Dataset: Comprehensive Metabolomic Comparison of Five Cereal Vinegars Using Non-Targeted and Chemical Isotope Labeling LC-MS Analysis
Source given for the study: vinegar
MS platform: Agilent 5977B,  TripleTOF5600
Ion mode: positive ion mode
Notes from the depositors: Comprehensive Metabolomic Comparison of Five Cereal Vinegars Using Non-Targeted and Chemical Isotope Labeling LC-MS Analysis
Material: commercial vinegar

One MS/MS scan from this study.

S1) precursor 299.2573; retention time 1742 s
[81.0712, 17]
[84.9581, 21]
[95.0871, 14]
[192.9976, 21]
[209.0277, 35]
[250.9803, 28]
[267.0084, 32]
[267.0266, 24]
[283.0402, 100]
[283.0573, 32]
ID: C18H35O3+; most likely C18H34O3 as [M+H]+. No structure assigned. Some main peaks are unassigned, so the spectrum may be mixed.
